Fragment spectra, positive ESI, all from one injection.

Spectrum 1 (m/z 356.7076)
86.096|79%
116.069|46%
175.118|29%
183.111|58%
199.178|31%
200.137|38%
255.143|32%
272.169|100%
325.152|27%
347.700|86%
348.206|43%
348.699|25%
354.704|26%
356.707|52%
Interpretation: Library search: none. No formula scored well. Low-mass fragments fit 116.069 C5H10NO2+, 86.096 C5H12N+. Commonly read as 86.096 (leucine or isoleucine immonium), though other structures fit. Elutes at 119 s.

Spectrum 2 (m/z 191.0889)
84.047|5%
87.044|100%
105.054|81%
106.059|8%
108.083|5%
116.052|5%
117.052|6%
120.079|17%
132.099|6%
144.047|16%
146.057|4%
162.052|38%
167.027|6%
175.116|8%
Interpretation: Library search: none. No formula scored well. Low-mass fragments fit 117.052 C5H9O3+, 87.044 C4H7O2+. Elutes at 123 s.

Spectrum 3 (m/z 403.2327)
86.096|85% C5H12N+
120.078|30%
129.100|39% C6H13N2O+
132.080|28% C9H10N+
159.089|100% C10H11N2+
170.057|34%
187.086|26% C11H11N2O+
201.123|33% C9H17N2O3+
241.132|36% C15H17N2O+
245.184|42% C12H25N2O3+
258.158|86% C15H20N3O+
270.178|43% C13H24N3O3+
286.152|71% C16H20N3O2+
403.229|64% C21H31N4O4+ precursor
Interpretation: Ion formula probably C21H31N4O4+. Confidence 0.57. Elutes at 183 s.
Candidates for C21H30N4O4 [M+H]+, with the chance of each: CC(C)C(NC(=O)C(NC(=O)C(N)Cc1c[nH]c2ccccc12)C(C)C)C(=O)O: 14%; CC(C)C(N)C(=O)NC(Cc1c[nH]c2ccccc12)C(=O)NC(C(=O)O)C(C)C: 10%; not listed: 76%

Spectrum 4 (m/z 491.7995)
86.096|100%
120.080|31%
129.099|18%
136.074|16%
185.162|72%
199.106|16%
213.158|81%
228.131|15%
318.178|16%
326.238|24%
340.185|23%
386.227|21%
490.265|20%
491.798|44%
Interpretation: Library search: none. No formula scored well. Low-mass fragments fit 120.080 C8H10N+, 86.096 C5H12N+. Commonly read as 120.080 (phenylalanine immonium), 86.096 (leucine or isoleucine immonium), though other structures fit. Elutes at 187 s.

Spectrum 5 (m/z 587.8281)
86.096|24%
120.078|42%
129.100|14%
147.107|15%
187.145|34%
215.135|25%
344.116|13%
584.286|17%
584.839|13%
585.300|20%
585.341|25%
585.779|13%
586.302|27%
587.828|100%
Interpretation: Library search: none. No formula scored well. Low-mass fragments fit 86.096 C5H12N+. Commonly read as 86.096 (leucine or isoleucine immonium), though other structures fit. Elutes at 196 s.

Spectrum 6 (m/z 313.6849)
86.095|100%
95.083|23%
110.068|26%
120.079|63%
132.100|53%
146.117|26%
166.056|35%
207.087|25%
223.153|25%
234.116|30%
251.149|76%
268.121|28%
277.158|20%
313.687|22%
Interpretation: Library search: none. No formula scored well. Low-mass fragments fit 86.095 C5H12N+. Commonly read as 86.095 (leucine or isoleucine immonium), though other structures fit. Elutes at 199 s.

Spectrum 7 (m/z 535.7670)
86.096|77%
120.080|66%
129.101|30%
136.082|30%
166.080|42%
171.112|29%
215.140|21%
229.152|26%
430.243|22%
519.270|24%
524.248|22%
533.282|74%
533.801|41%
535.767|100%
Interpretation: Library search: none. No formula scored well. Low-mass fragments fit 120.080 C8H10N+, 86.096 C5H12N+. Commonly read as 120.080 (phenylalanine immonium), though other structures fit. Elutes at 203 s.

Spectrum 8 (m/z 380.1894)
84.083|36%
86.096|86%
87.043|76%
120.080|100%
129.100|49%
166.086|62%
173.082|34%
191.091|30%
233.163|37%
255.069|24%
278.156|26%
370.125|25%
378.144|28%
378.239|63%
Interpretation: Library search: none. No formula scored well. Low-mass fragments fit 120.080 C8H10N+, 87.043 C4H7O2+, 86.096 C5H12N+. Commonly read as 120.080 (phenylalanine immonium), 86.096 (leucine or isoleucine immonium), though other structures fit. Elutes at 210 s.

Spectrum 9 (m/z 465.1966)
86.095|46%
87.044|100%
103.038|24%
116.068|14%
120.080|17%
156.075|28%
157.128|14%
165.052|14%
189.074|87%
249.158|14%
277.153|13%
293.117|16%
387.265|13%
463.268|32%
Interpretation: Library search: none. No formula scored well. Low-mass fragments fit 120.080 C8H10N+, 116.068 C5H10NO2+, 103.038 C4H7O3+, 87.044 C4H7O2+, 86.095 C5H12N+. Commonly read as 120.080 (phenylalanine immonium), 86.095 (leucine or isoleucine immonium), though other structures fit. Elutes at 212 s.

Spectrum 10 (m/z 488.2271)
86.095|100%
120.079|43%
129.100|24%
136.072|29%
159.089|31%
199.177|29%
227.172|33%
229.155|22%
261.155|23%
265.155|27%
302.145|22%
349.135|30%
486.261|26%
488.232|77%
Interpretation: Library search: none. No formula scored well. Low-mass fragments fit 86.095 C5H12N+. Commonly read as 86.095 (leucine or isoleucine immonium), though other structures fit. Elutes at 224 s.

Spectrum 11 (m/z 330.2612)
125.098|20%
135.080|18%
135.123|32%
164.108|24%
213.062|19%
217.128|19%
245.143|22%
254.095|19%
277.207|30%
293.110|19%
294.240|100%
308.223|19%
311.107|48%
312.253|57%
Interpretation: Ion formula probably C18H36NO4+. Some main peaks are unassigned, so the spectrum may be mixed. Elutes at 236 s.

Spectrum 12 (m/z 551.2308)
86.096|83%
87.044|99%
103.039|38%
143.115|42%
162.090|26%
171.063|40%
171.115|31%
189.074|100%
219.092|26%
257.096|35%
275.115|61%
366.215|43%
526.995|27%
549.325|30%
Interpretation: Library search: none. No formula scored well. Low-mass fragments fit 87.044 C4H7O2+, 86.096 C5H12N+. Commonly read as 86.096 (leucine or isoleucine immonium), though other structures fit. Elutes at 246 s.

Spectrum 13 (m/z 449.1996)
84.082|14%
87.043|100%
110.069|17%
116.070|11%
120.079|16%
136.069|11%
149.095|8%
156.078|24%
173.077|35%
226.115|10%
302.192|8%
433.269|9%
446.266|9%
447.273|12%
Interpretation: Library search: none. No formula scored well. Low-mass fragments fit 116.070 C5H10NO2+, 87.043 C4H7O2+, 84.082 C5H10N+. Elutes at 248 s.

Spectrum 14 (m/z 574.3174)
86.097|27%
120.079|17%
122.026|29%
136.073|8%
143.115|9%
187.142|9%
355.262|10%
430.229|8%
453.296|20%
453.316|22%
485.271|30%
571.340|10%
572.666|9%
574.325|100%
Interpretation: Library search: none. No formula scored well. Low-mass fragments fit 86.097 C5H12N+. Commonly read as 86.097 (leucine or isoleucine immonium), though other structures fit. Elutes at 265 s.

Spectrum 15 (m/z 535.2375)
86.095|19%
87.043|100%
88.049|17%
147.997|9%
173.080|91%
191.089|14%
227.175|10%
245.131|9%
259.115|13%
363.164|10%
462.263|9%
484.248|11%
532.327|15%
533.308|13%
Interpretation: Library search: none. No formula scored well. Low-mass fragments fit 87.043 C4H7O2+, 86.095 C5H12N+. Commonly read as 86.095 (leucine or isoleucine immonium), though other structures fit. Elutes at 278 s.

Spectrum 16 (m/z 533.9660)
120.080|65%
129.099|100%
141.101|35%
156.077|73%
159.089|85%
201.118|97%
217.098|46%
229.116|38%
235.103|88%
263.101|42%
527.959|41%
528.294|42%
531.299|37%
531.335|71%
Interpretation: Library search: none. No formula scored well. Low-mass fragments fit 120.080 C8H10N+. Commonly read as 120.080 (phenylalanine immonium), though other structures fit. Elutes at 284 s.

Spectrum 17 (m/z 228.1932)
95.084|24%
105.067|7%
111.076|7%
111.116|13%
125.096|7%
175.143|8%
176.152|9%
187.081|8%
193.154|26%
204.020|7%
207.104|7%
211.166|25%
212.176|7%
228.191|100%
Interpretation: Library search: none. No formula scored well. Neutral losses: NH3 to 211.166, H2O + NH3 to 193.154. Low-mass fragments fit 111.116 C8H15+. Elutes at 314 s.

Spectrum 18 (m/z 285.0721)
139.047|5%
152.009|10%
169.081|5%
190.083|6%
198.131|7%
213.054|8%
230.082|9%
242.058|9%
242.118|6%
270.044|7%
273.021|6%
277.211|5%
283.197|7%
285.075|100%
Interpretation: Composition C16H13O5+; not identified further. A better scan would help confirm this. Elutes at 345 s.

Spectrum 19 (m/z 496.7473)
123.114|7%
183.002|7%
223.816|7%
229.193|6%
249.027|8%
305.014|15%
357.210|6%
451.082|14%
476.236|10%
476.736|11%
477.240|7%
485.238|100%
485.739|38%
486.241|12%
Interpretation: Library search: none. No formula scored well. Neutral losses: HF to 476.736. Elutes at 355 s.

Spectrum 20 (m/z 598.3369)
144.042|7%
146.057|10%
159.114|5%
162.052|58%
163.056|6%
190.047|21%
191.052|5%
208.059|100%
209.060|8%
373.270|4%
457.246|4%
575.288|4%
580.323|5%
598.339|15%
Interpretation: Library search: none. Candidate ion formulas, none certain: C34H48NO8+, score 0.60; C31H52NO8S+, score 0.32. Top candidate: [M+H]+ of C34H47NO8. Under C34H48NO8+: fragment formulas: 580.323 C34H46NO7+, 208.059 C10H10NO4+, 190.047 C10H8NO3+, 162.052 C9H8NO2+, 159.114 C12H15+, 146.057 C9H8NO+, 144.042 C9H6NO+. Elutes at 360 s.

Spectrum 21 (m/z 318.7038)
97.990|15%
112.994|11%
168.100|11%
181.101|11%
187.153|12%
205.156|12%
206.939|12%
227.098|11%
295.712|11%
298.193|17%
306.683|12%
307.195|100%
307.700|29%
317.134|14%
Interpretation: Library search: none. No formula scored well. Elutes at 384 s.

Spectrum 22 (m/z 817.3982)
189.158|6%
191.179|6% C14H23+
200.997|5% C5H6NaO7+
203.012|12%
359.020|10%
361.036|61%
362.038|13%
377.029|20%
439.349|10%
440.357|12%
790.880|6%
813.467|9%
815.381|81%
817.396|100% C41H62NaO15+ precursor
Interpretation: Ion formula probably C41H62NaO15+. A better scan would help confirm this. Confidence 0.71. Elutes at 411 s.
Candidates for C41H62O15 [M+Na]+, with the chance of each: Betavulgaroside IV, CC1(C)CCC2(C(=O)O)CCC3(C)C(=CCC4C5(C)CCC(OC6OC(C(=O)O)C(O)C(OC(OCC(=O)O)C(O)C(=O)O)C6O)C(C)(C)C5CCC43C)C2C1: 27%; not listed: 73%

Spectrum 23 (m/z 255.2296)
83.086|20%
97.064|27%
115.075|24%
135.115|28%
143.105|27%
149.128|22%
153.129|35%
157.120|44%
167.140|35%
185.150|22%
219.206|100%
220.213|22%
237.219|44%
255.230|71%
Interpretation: Composition C16H31O2+; not identified further. Elutes at 459 s.

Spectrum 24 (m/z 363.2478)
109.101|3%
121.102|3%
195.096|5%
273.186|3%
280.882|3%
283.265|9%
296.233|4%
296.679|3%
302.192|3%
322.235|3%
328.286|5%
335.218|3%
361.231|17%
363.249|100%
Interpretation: Ion formula probably C20H36NaO4+. A better scan would help confirm this. Elutes at 467 s.

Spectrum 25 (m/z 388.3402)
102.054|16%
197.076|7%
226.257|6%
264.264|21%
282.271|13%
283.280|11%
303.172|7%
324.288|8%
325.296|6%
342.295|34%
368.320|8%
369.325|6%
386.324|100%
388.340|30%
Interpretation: Ion formula probably C22H46NO4+. A better scan would help confirm this. Elutes at 474 s.

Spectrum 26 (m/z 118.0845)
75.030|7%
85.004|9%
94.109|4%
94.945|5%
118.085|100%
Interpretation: Composition C5H12NO2+; not identified further. A better scan would help confirm this. Elutes at 488 s.

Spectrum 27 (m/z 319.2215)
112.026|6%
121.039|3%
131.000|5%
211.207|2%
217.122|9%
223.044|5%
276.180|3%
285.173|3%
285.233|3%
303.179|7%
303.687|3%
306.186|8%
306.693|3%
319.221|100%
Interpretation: Composition C18H32NaO3+; not identified further. This ion alone may not settle the call. Elutes at 501 s.

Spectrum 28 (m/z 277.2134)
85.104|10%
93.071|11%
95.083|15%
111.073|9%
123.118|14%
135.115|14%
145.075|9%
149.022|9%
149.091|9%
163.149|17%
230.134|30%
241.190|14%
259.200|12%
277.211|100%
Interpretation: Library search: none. No formula scored well. Neutral losses: H2O to 259.200, 2 H2O to 241.190. Elutes at 524 s.

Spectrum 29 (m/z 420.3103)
93.069|34% C7H9+
95.084|20% C7H11+
105.067|23% C8H9+
119.084|26% C9H11+
130.999|41%
133.102|24%
145.100|28% C11H13+
149.010|32%
173.128|23%
221.117|55%
293.223|21% C22H29+
329.243|20% C22H33O2+ (C3H9NO2 lost)
367.193|100%
403.282|28% C25H39O4+ (NH3 lost)
Interpretation: Ion formula probably C25H42NO4+. A better scan would help confirm this. Confidence 0.81. Elutes at 536 s.

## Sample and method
Sample origin: Mus musculus
Acquired on: maXis
Preparation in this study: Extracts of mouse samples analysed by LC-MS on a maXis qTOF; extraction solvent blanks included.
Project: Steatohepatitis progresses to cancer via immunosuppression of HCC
Tags: HCC, NAFLD, NASH
